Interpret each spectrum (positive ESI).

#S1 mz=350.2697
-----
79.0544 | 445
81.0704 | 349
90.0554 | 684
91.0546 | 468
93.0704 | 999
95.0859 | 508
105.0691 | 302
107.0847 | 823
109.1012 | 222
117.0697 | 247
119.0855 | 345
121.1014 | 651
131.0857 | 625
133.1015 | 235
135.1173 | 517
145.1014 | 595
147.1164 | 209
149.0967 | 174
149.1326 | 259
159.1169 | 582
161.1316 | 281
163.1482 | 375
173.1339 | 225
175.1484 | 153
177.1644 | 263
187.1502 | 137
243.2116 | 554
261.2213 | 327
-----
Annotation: A weak lead: FA 18:3 amide of alanine, C21H35NO3, [M+H]+. Estimated probability 0.67. Elutes at 459 s.
Fragment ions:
79.0544 C6H7+
81.0704 C6H9+
90.0554 C3H8NO2+
91.0546 C7H7+
93.0704 C7H9+
95.0859 C7H11+
105.0691 C8H9+
107.0847 C8H11+
109.1012 C8H13+
117.0697 C9H9+
119.0855 C9H11+
121.1014 C9H13+
131.0857 C10H11+
133.1015 C10H13+
135.1173 C10H15+
145.1014 C11H13+
147.1164 C11H15+
149.0967 C10H13O+
149.1326 C11H17+
159.1169 C12H15+
161.1316 C12H17+
163.1482 C12H19+
175.1484 C13H19+
177.1644 C13H21+
261.2213 C18H29O+ (C3H7NO2 lost)

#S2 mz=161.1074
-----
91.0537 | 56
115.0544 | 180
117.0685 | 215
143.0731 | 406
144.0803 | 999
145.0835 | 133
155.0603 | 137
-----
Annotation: [M+H]+ of C10H12N2, probably Tryptamine, NCCc1c[nH]c2ccccc12. Estimated probability 0.83. Elutes at 134 s.
Chance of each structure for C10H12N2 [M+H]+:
83% Tryptamine, NCCc1c[nH]c2ccccc12
17% something else
Fragment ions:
91.0537 C7H7+ (C3H6N2 lost)
115.0544 C9H7+ (CH6N2 lost)
143.0731 C10H9N+•
144.0803 C10H10N+ (NH3 lost)

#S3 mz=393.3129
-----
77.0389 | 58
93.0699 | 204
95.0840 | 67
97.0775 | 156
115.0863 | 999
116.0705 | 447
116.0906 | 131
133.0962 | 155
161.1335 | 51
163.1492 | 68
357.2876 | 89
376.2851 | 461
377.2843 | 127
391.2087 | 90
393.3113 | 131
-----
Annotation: A weak lead: FA 18:3 amide of ornithine, C23H40N2O3, [M+H]+. Estimated probability 0.57. Elutes at 362 s.
Fragment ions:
77.0389 C6H5+
93.0699 C7H9+
115.0863 C5H11N2O+
116.0705 C5H10NO2+
133.0962 C5H13N2O2+
376.2851 C23H38NO3+ (NH3 lost)
393.3113 C23H41N2O3+ precursor

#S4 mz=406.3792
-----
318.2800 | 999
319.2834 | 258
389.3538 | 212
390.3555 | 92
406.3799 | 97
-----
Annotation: C25H48N3O+; most likely C25H47N3O as [M+H]+. No structure assigned. Elutes at 326 s.

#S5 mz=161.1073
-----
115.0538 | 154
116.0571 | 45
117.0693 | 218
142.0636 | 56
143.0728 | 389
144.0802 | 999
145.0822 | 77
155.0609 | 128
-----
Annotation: [M+H]+ of C10H12N2, probably Tryptamine, NCCc1c[nH]c2ccccc12. Likely class: Indoles and derivatives. Estimated probability 0.83. Elutes at 124 s.
Chance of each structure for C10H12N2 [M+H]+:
83% Tryptamine, NCCc1c[nH]c2ccccc12
17% something else
Fragment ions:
115.0538 C9H7+ (CH6N2 lost)
117.0693 C9H9+ (CH4N2 lost)
143.0728 C10H9N+•
144.0802 C10H10N+ (NH3 lost)

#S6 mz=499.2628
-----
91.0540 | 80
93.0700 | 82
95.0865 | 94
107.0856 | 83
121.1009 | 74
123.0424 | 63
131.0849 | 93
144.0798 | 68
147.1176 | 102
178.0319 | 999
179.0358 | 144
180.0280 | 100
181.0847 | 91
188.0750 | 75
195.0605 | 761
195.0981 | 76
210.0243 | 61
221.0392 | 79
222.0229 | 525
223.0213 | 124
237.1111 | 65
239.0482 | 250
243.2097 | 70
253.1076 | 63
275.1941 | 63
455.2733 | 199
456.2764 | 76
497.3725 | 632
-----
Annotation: Low-mass fragments fit 131.0849 C10H11+, 121.1009 C9H13+, 107.0856 C8H11+, 93.0700 C7H9+, 91.0540 C7H7+. Elutes at 466 s.

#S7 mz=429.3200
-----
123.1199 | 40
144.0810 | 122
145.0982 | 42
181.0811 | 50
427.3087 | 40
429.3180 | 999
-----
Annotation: Tentative composition C27H42NO3+. What was isolated is the M+1 isotope of that ion. Elutes at 473 s.

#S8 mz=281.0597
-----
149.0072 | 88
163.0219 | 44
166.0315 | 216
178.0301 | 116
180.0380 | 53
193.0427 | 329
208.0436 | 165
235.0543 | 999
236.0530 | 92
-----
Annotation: C12H13N2O4S+; most likely C12H12N2O4S as [M+H]+. No structure assigned. Elutes at 174 s.

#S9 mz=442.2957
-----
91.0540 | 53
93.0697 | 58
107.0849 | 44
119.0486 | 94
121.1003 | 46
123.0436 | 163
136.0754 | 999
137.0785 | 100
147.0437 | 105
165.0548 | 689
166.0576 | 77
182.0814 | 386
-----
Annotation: A weak lead: FA 18:3 amide of tyrosine, C27H39NO4, [M+H]+. Estimated probability 0.69. Elutes at 453 s.
Fragment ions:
91.0540 C7H7+
93.0697 C7H9+
107.0849 C8H11+
119.0486 C8H7O+
121.1003 C9H13+
136.0754 C8H10NO+
147.0437 C9H7O2+
165.0548 C9H9O3+
182.0814 C9H12NO3+

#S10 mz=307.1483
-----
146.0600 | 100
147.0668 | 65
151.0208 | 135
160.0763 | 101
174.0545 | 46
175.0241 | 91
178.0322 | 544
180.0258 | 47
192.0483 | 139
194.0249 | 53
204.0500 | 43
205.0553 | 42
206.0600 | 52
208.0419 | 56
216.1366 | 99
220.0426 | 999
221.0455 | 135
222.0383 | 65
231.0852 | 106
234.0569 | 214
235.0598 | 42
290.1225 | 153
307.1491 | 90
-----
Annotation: Candidate ion formulas, none certain: C16H23N2O2S+ (score 0.50, explains 40%). Top candidate: [M+H]+ of C16H22N2O2S. Assuming C16H23N2O2S+: fragments: 220.0426 C11H10NO2S+, 208.0419 C10H10NO2S+, 192.0483 C10H10NOS+, 178.0322 C9H8NOS+, 174.0545 C10H8NO2+, 160.0763 C10H10NO+, 151.0208 C8H7OS+, 146.0600 C9H8NO+. Elutes at 242 s.

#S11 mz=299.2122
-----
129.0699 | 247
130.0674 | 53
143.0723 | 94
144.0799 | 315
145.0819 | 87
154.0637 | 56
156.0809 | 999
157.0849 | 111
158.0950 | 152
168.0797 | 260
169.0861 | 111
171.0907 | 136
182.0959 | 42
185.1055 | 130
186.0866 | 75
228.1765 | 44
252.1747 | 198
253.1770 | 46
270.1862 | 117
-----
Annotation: C19H27N2O+; most likely C19H26N2O as [M+H]+. No structure assigned. Estimated probability 0.87. Elutes at 318 s.
Fragment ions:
129.0699 C10H9+
144.0799 C10H10N+
156.0809 C11H10N+
168.0797 C12H10N+
171.0907 C11H11N2+
182.0959 C13H12N+
252.1747 C18H22N+ (CH5NO lost)

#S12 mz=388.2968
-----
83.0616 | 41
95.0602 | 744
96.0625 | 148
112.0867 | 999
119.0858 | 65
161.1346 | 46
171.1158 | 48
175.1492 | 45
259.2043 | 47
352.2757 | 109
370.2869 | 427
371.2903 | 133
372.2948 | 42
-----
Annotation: Losses from the precursor: 2 H2O to 352.2757. Low-mass fragments fit 119.0858 C9H11+, 112.0867 C5H10N3+, 95.0602 C5H7N2+. Elutes at 331 s.

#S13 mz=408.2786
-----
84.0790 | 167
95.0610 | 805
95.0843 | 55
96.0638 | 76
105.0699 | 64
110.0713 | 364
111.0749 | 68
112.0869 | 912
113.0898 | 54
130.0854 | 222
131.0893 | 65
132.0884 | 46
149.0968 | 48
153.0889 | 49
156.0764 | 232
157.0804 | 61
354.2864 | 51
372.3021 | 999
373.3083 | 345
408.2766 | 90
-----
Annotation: Low-mass fragments fit 156.0764 C6H10N3O2+, 112.0869 C5H10N3+, 110.0713 C5H8N3+, 105.0699 C8H9+. Commonly read as 110.0713 (histidine immonium), though other structures fit. Elutes at 386 s.

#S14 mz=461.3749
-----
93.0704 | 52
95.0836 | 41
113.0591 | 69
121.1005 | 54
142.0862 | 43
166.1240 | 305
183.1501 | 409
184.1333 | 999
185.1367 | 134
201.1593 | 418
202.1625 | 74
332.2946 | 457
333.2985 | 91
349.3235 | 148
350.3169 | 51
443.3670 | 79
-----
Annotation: Candidate ion formulas, none certain: C28H49N2O3+ (score 0.80, explains 48%). Top candidate: [M+H]+ of C28H48N2O3. Assuming C28H49N2O3+: fragments: 332.2946 C22H38NO+, 201.1593 C10H21N2O2+, 184.1333 C10H18NO2+, 142.0862 C7H12NO2+, 121.1005 C9H13+, 113.0591 C6H9O2+, 93.0704 C7H9+. Elutes at 459 s.

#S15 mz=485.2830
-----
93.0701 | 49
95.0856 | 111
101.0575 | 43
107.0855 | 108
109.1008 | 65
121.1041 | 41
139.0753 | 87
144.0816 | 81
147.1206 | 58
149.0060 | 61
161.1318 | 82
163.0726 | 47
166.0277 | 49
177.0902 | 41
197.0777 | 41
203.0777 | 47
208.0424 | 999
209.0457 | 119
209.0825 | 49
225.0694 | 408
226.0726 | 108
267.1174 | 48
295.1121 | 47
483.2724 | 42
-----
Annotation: Low-mass fragments fit 161.1318 C12H17+, 139.0753 C8H11O2+, 109.1008 C8H13+, 107.0855 C8H11+, 95.0856 C7H11+. Elutes at 471 s.

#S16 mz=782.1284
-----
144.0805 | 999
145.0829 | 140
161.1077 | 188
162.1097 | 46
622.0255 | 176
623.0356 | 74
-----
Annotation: Low-mass fragments fit 161.1077 C10H13N2+, 144.0805 C10H10N+. Elutes at 128 s.

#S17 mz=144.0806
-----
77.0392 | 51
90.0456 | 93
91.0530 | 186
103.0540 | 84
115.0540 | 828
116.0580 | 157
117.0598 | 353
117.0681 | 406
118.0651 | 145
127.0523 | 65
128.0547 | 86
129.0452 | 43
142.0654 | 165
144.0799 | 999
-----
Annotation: Composition C10H10N+; not identified further. This scan alone may not settle the call. Elutes at 124 s.

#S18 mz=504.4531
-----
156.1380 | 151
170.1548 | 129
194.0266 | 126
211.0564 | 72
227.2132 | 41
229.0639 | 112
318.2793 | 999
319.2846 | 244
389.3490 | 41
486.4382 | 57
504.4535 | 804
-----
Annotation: Candidate ion formulas, none certain: C31H58N3O2+ (score 0.60, explains 43%). Top candidate: [M+H]+ of C31H57N3O2. Assuming C31H58N3O2+: assigned ions: 318.2793 C21H36NO+, 156.1380 C9H18NO+. Elutes at 409 s.

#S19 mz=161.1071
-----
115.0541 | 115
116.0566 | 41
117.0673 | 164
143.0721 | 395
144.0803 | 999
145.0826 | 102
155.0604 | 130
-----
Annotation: [M+H]+ of C10H12N2, probably Tryptamine, NCCc1c[nH]c2ccccc12. Estimated probability 0.83. Elutes at 125 s.
Chance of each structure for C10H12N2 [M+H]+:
83% Tryptamine, NCCc1c[nH]c2ccccc12
17% something else
Fragment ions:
115.0541 C9H7+ (CH6N2 lost)
143.0721 C10H9N+•
144.0803 C10H10N+ (NH3 lost)

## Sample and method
Mass spectrometer: maXis
Run type: standard
Material: synthetic N-acyl amide mixture from C18:3 fatty acid
Method: LC-MS/MS positive mode, maXis Q-ToF
Study: Synthetic mixtures of acyl amides
